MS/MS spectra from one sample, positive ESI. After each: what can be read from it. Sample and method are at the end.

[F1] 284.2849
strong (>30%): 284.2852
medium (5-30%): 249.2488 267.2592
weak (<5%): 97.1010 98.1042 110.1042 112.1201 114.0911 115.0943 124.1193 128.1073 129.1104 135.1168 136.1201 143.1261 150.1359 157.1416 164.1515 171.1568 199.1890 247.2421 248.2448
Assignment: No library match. No formula scored well. Neutral losses: NH3 to 267.2592, H2O + NH3 to 249.2488. Elutes at 1464 s.

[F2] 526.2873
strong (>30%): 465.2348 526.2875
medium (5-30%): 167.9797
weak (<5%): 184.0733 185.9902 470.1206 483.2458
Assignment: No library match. Candidate ion formulas, none certain: C27H41N3NaO6+ (score 0.12, explains 92%). Elutes at 1455 s.

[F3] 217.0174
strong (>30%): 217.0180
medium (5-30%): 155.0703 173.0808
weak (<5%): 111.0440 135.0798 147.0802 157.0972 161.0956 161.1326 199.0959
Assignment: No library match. No formula scored well. Fragments with one fitting formula: 111.0440 C6H7O2+. Elutes at 1508 s.

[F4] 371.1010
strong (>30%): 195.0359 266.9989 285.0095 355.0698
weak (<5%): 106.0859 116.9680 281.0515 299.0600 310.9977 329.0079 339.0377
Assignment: Reads as siloxane background ion. Estimated probability 0.95. Elutes at 1507 s.

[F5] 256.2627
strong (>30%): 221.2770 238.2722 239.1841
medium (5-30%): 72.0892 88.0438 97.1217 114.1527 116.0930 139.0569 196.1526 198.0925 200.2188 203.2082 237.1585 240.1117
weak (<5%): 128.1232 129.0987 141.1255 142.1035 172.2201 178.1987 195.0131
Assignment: Tentative composition C16H34NO+. This scan alone may not settle the call. Much of the strong signal is not assigned to this ion. Elutes at 1500 s.

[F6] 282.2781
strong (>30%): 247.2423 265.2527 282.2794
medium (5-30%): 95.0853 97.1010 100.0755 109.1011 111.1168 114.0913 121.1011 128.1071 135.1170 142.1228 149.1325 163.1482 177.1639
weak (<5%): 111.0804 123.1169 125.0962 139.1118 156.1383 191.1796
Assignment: Tentatively the lipid FA 18:1 amide (C18H35NO, [M+H]+). Estimated probability 0.61. Elutes at 1499 s.
Peak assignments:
- m/z 95.0853 C7H11+
- m/z 97.1010 C7H13+
- m/z 100.0755 C5H10NO+
- m/z 109.1011 C8H13+
- m/z 111.0804 C7H11O+
- m/z 111.1168 C8H15+
- m/z 114.0913 C6H12NO+
- m/z 121.1011 C9H13+
- m/z 123.1169 C9H15+
- m/z 125.0962 C8H13O+
- m/z 128.1071 C7H14NO+
- m/z 135.1170 C10H15+
- m/z 139.1118 C9H15O+
- m/z 142.1228 C8H16NO+
- m/z 149.1325 C11H17+
- m/z 156.1383 C9H18NO+
- m/z 247.2423 C18H31+ loss of H2O + NH3
- m/z 265.2527 C18H33O+ loss of NH3
- m/z 282.2794 C18H36NO+ precursor

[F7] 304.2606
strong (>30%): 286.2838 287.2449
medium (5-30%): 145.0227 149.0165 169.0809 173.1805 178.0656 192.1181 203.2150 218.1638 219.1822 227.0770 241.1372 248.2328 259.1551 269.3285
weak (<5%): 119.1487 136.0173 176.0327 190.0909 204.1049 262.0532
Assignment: Ion formula C18H35NNaO+; adduct and structure open. Another ion of the same compound would help confirm this. Much of the strong signal is not assigned to this ion. Elutes at 1449 s.

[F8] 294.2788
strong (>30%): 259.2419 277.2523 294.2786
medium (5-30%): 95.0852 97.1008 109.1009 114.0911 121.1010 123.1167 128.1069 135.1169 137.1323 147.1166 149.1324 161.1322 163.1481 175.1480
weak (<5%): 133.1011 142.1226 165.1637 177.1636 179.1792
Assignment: Probably FA 19:2 amide, C19H35NO, as [M+H]+. Estimated probability 0.76. Elutes at 1435 s.
Peak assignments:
- m/z 95.0852 C7H11+
- m/z 97.1008 C7H13+
- m/z 109.1009 C8H13+
- m/z 114.0911 C6H12NO+
- m/z 121.1010 C9H13+
- m/z 123.1167 C9H15+
- m/z 128.1069 C7H14NO+
- m/z 133.1011 C10H13+
- m/z 135.1169 C10H15+
- m/z 137.1323 C10H17+
- m/z 142.1226 C8H16NO+
- m/z 147.1166 C11H15+
- m/z 149.1324 C11H17+
- m/z 161.1322 C12H17+
- m/z 163.1481 C12H19+
- m/z 165.1637 C12H21+
- m/z 177.1636 C13H21+
- m/z 179.1792 C13H23+
- m/z 259.2419 C19H31+ loss of H2O + NH3
- m/z 277.2523 C19H33O+ loss of NH3
- m/z 294.2786 C19H36NO+ precursor

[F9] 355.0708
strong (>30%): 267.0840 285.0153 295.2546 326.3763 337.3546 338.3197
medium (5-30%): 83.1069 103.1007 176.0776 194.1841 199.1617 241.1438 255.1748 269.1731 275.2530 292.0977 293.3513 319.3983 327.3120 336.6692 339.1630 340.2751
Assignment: Reads as siloxane background ion. This scan alone may not settle the call. Estimated probability 0.93. Elutes at 1513 s.

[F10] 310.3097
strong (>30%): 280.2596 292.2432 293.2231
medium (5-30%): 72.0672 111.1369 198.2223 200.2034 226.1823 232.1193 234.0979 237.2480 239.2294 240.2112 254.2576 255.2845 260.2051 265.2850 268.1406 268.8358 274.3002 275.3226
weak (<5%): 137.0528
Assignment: Tentative composition C20H40NO+. Much of the strong signal is not assigned to this ion. Elutes at 1460 s.

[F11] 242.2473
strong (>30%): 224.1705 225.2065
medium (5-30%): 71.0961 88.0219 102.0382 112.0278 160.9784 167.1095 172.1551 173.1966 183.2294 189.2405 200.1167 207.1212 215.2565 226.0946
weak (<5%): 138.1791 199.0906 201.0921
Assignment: Tentative composition C15H32NO+. This scan alone may not settle the call. Much of the strong signal is not assigned to this ion. Elutes at 1437 s.

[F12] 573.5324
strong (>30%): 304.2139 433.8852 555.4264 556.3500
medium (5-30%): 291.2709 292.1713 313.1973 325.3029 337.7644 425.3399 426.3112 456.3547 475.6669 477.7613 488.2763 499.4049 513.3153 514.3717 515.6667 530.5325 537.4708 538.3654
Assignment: Ion formula C35H70N2NaO2+; adduct and structure open. Another ion of the same compound would help confirm this. Much of the strong signal is not assigned to this ion. Elutes at 1516 s.

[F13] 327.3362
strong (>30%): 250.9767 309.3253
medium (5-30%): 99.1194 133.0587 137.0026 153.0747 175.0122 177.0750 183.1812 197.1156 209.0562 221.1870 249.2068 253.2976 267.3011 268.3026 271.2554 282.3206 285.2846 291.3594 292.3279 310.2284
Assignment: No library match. No formula scored well. Neutral losses: H2O to 309.3253, HCl to 291.3594. Elutes at 1464 s.

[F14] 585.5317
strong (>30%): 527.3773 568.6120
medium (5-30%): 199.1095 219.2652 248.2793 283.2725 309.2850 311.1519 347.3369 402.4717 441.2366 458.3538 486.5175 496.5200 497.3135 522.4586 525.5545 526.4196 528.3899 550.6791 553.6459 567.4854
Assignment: Ion formula C36H70N2NaO2+; adduct and structure open. Another ion of the same compound would help confirm this. Much of the strong signal is not assigned to this ion. Elutes at 1466 s.

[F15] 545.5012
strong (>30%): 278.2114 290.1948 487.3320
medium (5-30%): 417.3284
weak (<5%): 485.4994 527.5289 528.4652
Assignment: Tentative composition C33H66N2NaO2+. Another ion of the same compound would help confirm this. Elutes at 1434 s.

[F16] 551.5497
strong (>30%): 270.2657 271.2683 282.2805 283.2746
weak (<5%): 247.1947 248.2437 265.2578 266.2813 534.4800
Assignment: Ion formula C35H71N2O2+; adduct and structure open. This scan alone may not settle the call. Elutes at 1506 s.

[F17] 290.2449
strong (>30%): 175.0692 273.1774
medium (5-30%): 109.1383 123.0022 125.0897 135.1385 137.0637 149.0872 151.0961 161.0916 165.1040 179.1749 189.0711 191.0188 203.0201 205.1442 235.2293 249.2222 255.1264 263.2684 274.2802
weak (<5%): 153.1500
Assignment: Tentative composition C17H33NNaO+. Another ion of the same compound would help confirm this. Much of the strong signal is not assigned to this ion. Elutes at 1453 s.

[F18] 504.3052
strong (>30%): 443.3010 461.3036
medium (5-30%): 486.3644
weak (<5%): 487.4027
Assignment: Ion formula C23H48NNaO7P+; adduct and structure open. This scan alone may not settle the call. Elutes at 1452 s.

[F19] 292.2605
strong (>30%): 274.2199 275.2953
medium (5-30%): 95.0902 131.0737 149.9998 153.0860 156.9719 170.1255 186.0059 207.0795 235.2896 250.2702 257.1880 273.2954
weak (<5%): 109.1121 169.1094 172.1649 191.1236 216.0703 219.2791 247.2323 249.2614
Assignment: Tentative composition C17H35NNaO+. Another ion of the same compound would help confirm this. Much of the strong signal is not assigned to this ion. Elutes at 1515 s.

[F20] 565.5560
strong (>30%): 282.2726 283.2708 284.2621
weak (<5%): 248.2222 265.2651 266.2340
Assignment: Tentative composition C36H71N2O2+. What was isolated is the M+2 isotope of that ion. Elutes at 1467 s.

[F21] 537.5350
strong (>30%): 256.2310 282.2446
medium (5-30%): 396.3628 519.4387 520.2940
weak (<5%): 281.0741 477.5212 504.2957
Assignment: Tentative composition C34H69N2O2+. This scan alone may not settle the call. Elutes at 1476 s.

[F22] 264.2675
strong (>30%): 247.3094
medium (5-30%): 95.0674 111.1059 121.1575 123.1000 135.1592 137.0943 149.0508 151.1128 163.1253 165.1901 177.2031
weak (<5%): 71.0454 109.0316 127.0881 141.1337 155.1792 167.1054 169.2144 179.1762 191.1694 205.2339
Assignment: Tentative composition C18H34N+. Another ion of the same compound would help confirm this. Much of the strong signal is not assigned to this ion. Elutes at 1485 s.

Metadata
Organism: Homo sapiens
MS platform: LTQ Orbitrap Velos
Run details: treatment: mock infection; material: Calu-3 2B4 cells; time: 24 hours; method: lipidomics, positive mode
Dataset: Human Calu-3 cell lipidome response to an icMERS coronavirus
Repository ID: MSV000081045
